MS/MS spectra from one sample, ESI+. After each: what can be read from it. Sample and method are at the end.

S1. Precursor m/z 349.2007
81.0700 : 158 C6H9+
95.0854 : 181 C7H11+
107.0853 : 199 C8H11+
109.1010 : 155 C8H13+
119.0854 : 156 C9H11+
121.1009 : 152 C9H13+
135.0805 : 201 C9H11O+
145.1011 : 185
159.1164 : 166 C12H15+
171.1162 : 150 C13H15+
285.1530 : 220
285.1845 : 213 C19H25O2+
303.1576 : 163 C18H23O4+
313.1419 : 187
313.1788 : 280 C20H25O3+
331.1521 : 336
331.1898 : 514 C20H27O4+
349.1992 : 999 precursor
What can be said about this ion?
Likely formula C20H28O5 ([M+H]+, ion C20H29O5+). (p = 0.87). It comes off at 427 s.

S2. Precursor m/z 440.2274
95.0853 : 255 C7H11+
109.0647 : 275 C7H9O+
119.0854 : 254 C9H11+
133.1010 : 233
299.1644 : 226 C19H23O3+
313.1797 : 272 C20H25O3+
323.1641 : 238 C21H23O3+
327.1593 : 238 C20H23O4+
341.1741 : 453 C21H25O4+
345.1693 : 219 C20H25O5+
359.1852 : 652 C21H27O5+
363.1794 : 245 C20H27O6+
369.1691 : 277 C22H25O5+
387.1784 : 696 C22H27O6+
387.2219 : 297
405.1498 : 290
405.1924 : 999
423.2047 : 547
Which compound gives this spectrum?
Likely formula C22H30O8 ([M+NH4]+, ion C22H34NO8+). (p = 0.96). It comes off at 402 s.

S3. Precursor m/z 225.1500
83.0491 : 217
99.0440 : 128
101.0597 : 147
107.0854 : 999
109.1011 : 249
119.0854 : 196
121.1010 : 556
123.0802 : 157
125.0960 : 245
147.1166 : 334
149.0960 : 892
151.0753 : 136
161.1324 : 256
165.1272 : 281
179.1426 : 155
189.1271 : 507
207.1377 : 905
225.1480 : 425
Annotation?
Fragments with one fitting formula: 165.1272 C11H17O+, 161.1324 C12H17+, 151.0753 C9H11O2+, 149.0960 C10H13O+, 147.1166 C11H15+, 125.0960 C8H13O+, 123.0802 C8H11O+, 121.1010 C9H13+, 119.0854 C9H11+, 109.1011 C8H13+, 107.0854 C8H11+, 101.0597 C5H9O2+, 99.0440 C5H7O2+, 83.0491 C5H7O+. No confident formula. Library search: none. It comes off at 444 s.

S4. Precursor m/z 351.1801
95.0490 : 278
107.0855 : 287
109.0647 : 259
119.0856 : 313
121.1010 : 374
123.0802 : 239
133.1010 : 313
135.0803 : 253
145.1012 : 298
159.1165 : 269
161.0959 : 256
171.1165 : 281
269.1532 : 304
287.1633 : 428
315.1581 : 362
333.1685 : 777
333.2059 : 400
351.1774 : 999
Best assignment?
Losses from the precursor: H2O to 333.1685, 2 H2O to 315.1581, CH2O2 + H2O to 287.1633, C6H12O6 to 171.1165. Fragments with one fitting formula: 171.1165 C13H15+, 159.1165 C12H15+, 135.0803 C9H11O+, 123.0802 C8H11O+, 121.1010 C9H13+, 119.0856 C9H11+, 109.0647 C7H9O+, 107.0855 C8H11+, 95.0490 C6H7O+. No confident formula. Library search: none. It comes off at 403 s.

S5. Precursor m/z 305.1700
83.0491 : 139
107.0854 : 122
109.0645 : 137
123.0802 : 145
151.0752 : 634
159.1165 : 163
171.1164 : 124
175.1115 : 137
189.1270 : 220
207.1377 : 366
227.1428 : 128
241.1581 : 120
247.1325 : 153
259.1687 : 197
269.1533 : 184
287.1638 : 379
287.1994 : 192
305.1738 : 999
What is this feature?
Fragments with one fitting formula: 123.0802 C8H11O+, 109.0645 C7H9O+, 107.0854 C8H11+, 83.0491 C5H7O+. No confident formula. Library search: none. It comes off at 401 s.

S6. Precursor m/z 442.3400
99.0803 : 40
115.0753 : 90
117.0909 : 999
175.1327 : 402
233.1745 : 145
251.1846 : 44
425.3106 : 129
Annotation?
Fragments with one fitting formula: 117.0909 C6H13O2+, 115.0753 C6H11O2+. No confident formula. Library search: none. It comes off at 419 s.

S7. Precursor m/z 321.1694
93.0697 : 165 C7H9+
95.0855 : 178 C7H11+
107.0853 : 202 C8H11+
109.0646 : 182 C7H9O+
119.0853 : 160 C9H11+
133.1009 : 199
135.0802 : 154 C9H11O+
145.1008 : 160
151.0753 : 171 C9H11O2+
159.1165 : 185 C12H15+
243.1382 : 143 C16H19O2+
257.1531 : 239 C17H21O2+
261.1481 : 165 C16H21O3+
275.1640 : 227 C17H23O3+
285.1479 : 228 C18H21O3+
303.1582 : 520 C18H23O4+
303.1948 : 231
321.1678 : 999 precursor
What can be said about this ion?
Likely formula C18H24O5 ([M+H]+, ion C18H25O5+). (p = 0.89). It comes off at 451 s.

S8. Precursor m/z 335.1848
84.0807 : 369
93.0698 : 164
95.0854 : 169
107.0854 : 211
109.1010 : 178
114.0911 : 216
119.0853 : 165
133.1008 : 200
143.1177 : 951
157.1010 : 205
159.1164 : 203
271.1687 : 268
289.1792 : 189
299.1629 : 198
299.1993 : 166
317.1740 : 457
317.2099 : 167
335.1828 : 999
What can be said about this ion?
Losses from the precursor: H2O to 317.1740, 2 H2O to 299.1629, CH2O2 to 289.1792, CH2O2 + H2O to 271.1687. Fragments with one fitting formula: 159.1164 C12H15+, 157.1010 C12H13+, 143.1177 C7H15N2O+, 119.0853 C9H11+, 114.0911 C6H12NO+, 109.1010 C8H13+, 107.0854 C8H11+, 95.0854 C7H11+, 93.0698 C7H9+, 84.0807 C5H10N+. Often a marker: 84.0807 (lysine or pipecolate immonium); isomers are possible. No confident formula. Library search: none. It comes off at 460 s.

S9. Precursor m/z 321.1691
95.0854 : 200 C7H11+
105.0697 : 196 C8H9+
107.0853 : 247 C8H11+
109.0647 : 239 C7H9O+
109.1012 : 209 C8H13+
119.0855 : 202 C9H11+
133.1008 : 223
145.1010 : 200
157.1009 : 179 C12H13+
159.1166 : 182 C12H15+
243.1379 : 184 C16H19O2+
257.1535 : 287 C17H21O2+
275.1636 : 339 C17H23O3+
285.1478 : 209 C18H21O3+
285.1841 : 230
303.1578 : 499 C18H23O4+
303.1945 : 309
321.1678 : 999 precursor
Annotation?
Likely formula C18H24O5 ([M+H]+, ion C18H25O5+). (p = 0.89). It comes off at 477 s.

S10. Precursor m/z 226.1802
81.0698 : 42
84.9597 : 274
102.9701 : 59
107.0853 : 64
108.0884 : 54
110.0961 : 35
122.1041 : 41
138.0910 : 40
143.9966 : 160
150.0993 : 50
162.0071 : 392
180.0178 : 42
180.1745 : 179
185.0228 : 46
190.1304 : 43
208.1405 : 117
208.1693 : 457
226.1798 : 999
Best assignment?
Ion formula C13H24NO2+; adduct and structure open. It comes off at 445 s.

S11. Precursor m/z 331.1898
81.0698 : 92 C6H9+
95.0851 : 95 C7H11+
107.0850 : 97 C8H11+
119.0856 : 87 C9H11+
157.1004 : 85 C12H13+
159.1167 : 89 C12H15+
161.1071 : 406
171.1170 : 86 C13H15+
187.1113 : 92 C13H15O+
229.1211 : 101 C15H17O2+
267.1735 : 99 C19H23O+
271.1700 : 89
285.1483 : 83 C18H21O3+
285.1841 : 152 C19H25O2+
295.1679 : 132 C20H23O2+
313.1415 : 130
313.1785 : 293 C20H25O3+
331.1883 : 999 precursor
What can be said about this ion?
Ion formula C20H27O4+; adduct and structure open. (p = 1.00). It comes off at 463 s.

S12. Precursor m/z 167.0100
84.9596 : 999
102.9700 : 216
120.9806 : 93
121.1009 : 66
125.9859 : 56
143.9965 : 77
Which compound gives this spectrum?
Likely calcium adduct ion: CaC3H8N2O2Na+. (p = 0.86). It comes off at 438 s.

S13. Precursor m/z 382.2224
255.1375 : 210 C17H19O2+
259.1323 : 191
273.1480 : 210 C17H21O3+
273.1817 : 197
283.1687 : 299 C19H23O2+
287.1633 : 216 C18H23O3+
301.1425 : 369 C18H21O4+
301.1785 : 541 C19H25O3+
305.1737 : 209 C18H25O4+
311.1633 : 211 C20H23O3+
319.1534 : 435 C18H23O5+
319.1905 : 292 C19H27O4+
329.1367 : 294
329.1741 : 814 C20H25O4+
347.1477 : 628
347.1855 : 942 C20H27O5+
365.1587 : 999
365.1966 : 664 C20H29O6+
What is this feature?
Likely formula C20H28O6 ([M+NH4]+, ion C20H32NO6+). (p = 0.95). It comes off at 414 s.

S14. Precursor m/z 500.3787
95.0855 : 61 C7H11+
97.0646 : 55 C6H9O+
99.0803 : 91 C6H11O+
101.0959 : 66 C6H13O+
107.0852 : 70 C8H11+
115.0753 : 197 C6H11O2+
117.0908 : 999 C6H13O2+
119.0852 : 61 C9H11+
175.1327 : 494 C9H19O3+
233.1739 : 207 C12H25O4+
447.3463 : 62
483.3522 : 66 C24H51O9+
Annotation?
Likely PPG (8), CC(O)COC(C)COC(C)COC(C)COC(C)COC(C)COC(C)COC(C)CO (C24H50O9, [M+NH4]+). (p = 0.74). It comes off at 471 s.
Ranked candidates for C24H50O9 [M+NH4]+: PPG (8), CC(O)COC(C)COC(C)COC(C)COC(C)COC(C)COC(C)COC(C)CO 74%; OCCCOCCCOCCCOCCCOCCCOCCCOCCCOCCCO 5%; CC(O)COC(C)COC(C)COC(C)COCC(C)OCC(C)OCC(C)OCC(C)O 4%; none of these 17%

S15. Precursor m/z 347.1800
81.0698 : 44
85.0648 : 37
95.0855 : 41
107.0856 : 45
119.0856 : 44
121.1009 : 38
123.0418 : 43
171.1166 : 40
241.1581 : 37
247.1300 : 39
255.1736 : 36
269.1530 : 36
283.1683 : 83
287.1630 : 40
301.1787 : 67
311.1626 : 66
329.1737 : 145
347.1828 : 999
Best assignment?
Fragments with one fitting formula: 171.1166 C13H15+, 121.1009 C9H13+, 119.0856 C9H11+, 107.0856 C8H11+, 95.0855 C7H11+, 85.0648 C5H9O+, 81.0698 C6H9+. No confident formula. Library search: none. It comes off at 448 s.

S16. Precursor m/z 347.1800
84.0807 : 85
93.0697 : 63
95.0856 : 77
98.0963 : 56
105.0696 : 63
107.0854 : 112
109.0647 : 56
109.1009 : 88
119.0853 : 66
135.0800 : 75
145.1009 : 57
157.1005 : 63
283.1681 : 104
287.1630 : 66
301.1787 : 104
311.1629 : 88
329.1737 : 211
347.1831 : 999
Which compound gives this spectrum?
Fragments with one fitting formula: 157.1005 C12H13+, 135.0800 C9H11O+, 119.0853 C9H11+, 109.1009 C8H13+, 109.0647 C7H9O+, 107.0854 C8H11+, 105.0696 C8H9+, 98.0963 C6H12N+, 95.0856 C7H11+, 93.0697 C7H9+, 84.0807 C5H10N+. Often a marker: 84.0807 (lysine or pipecolate immonium); isomers are possible. No confident formula. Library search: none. It comes off at 461 s.

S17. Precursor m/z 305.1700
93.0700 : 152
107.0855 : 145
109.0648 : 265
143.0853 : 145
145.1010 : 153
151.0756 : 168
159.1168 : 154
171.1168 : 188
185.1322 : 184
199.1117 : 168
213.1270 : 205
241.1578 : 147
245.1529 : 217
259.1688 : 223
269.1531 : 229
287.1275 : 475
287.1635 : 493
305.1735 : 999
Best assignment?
Fragments with one fitting formula: 171.1168 C13H15+, 159.1168 C12H15+, 143.0853 C11H11+, 109.0648 C7H9O+, 107.0855 C8H11+, 93.0700 C7H9+. No confident formula. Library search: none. It comes off at 421 s.

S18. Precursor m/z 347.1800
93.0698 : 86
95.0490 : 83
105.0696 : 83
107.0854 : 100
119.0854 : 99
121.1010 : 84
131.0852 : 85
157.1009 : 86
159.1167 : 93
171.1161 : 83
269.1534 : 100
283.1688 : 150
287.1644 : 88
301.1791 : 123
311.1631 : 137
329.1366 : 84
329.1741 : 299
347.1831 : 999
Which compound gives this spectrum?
Likely calcium adduct ion: CaC15H33NO3S+. (p = 0.51). It comes off at 442 s.

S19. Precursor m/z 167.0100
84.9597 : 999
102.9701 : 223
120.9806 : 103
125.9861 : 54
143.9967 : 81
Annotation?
Likely calcium adduct ion: CaC3H8N2O2Na+. (p = 0.86). It comes off at 399 s.

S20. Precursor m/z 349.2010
81.0699 : 149 C6H9+
93.0699 : 150 C7H9+
95.0855 : 143 C7H11+
107.0854 : 191 C8H11+
119.0853 : 146 C9H11+
121.1008 : 151 C9H13+
123.0801 : 149 C8H11O+
151.0749 : 144 C9H11O2+
187.1116 : 142 C13H15O+
271.1685 : 151 C18H23O2+
285.1482 : 187 C18H21O3+
285.1843 : 193 C19H25O2+
303.1580 : 158 C18H23O4+
313.1418 : 141
313.1789 : 303 C20H25O3+
331.1525 : 254
331.1899 : 399 C20H27O4+
349.1992 : 999 precursor
Annotation?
Likely formula C20H28O5 ([M+H]+, ion C20H29O5+). (p = 0.87). It comes off at 447 s.

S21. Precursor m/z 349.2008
81.0700 : 177 C6H9+
93.0699 : 234 C7H9+
107.0854 : 197 C8H11+
109.0644 : 158 C7H9O+
109.1010 : 153 C8H13+
145.1010 : 178
157.1013 : 194 C12H13+
159.1170 : 152 C12H15+
177.0907 : 199 C11H13O2+
243.1378 : 157 C16H19O2+
285.1480 : 284 C18H21O3+
285.1842 : 204 C19H25O2+
303.1588 : 235 C18H23O4+
313.1422 : 181
313.1795 : 295 C20H25O3+
331.1531 : 443
331.1902 : 448 C20H27O4+
349.2000 : 999 precursor
What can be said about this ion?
Likely formula C20H28O5 ([M+H]+, ion C20H29O5+). (p = 0.86). It comes off at 408 s.

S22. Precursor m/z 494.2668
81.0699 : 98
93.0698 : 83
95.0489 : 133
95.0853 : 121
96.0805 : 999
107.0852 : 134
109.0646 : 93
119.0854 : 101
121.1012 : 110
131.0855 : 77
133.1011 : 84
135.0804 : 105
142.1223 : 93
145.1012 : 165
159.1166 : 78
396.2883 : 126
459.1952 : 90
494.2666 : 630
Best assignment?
Fragments with one fitting formula: 159.1166 C12H15+, 142.1223 C8H16NO+, 135.0804 C9H11O+, 131.0855 C10H11+, 121.1012 C9H13+, 119.0854 C9H11+, 109.0646 C7H9O+, 107.0852 C8H11+, 96.0805 C6H10N+, 95.0853 C7H11+, 95.0489 C6H7O+, 93.0698 C7H9+, 81.0699 C6H9+. Tentative formulas, best first: C26H41NO6P+ 0.15. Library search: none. It comes off at 463 s.

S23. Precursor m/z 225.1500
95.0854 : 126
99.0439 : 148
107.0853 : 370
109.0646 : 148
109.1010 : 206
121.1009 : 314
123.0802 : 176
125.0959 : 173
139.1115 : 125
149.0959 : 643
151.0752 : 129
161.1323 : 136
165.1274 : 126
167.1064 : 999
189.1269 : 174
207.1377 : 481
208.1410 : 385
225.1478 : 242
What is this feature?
Fragments with one fitting formula: 165.1274 C11H17O+, 161.1323 C12H17+, 149.0959 C10H13O+, 139.1115 C9H15O+, 125.0959 C8H13O+, 123.0802 C8H11O+, 121.1009 C9H13+, 109.1010 C8H13+, 109.0646 C7H9O+, 107.0853 C8H11+, 99.0439 C5H7O2+, 95.0854 C7H11+. No confident formula. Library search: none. It comes off at 426 s.

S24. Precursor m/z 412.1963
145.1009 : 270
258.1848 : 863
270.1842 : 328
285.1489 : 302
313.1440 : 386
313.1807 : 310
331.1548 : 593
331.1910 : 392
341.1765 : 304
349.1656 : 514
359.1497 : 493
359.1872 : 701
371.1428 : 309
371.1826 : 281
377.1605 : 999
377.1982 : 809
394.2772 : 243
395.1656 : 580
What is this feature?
Ion formula C20H30NO8+; adduct and structure open. It comes off at 403 s.

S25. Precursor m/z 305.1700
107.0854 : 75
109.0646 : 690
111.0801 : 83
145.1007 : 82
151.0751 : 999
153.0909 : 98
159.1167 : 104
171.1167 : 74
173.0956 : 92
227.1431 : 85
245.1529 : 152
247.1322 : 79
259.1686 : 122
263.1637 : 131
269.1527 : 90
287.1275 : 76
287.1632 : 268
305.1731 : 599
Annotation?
Likely calcium adduct ion: CaC13H31NO2S+. (p = 0.53). It comes off at 433 s.
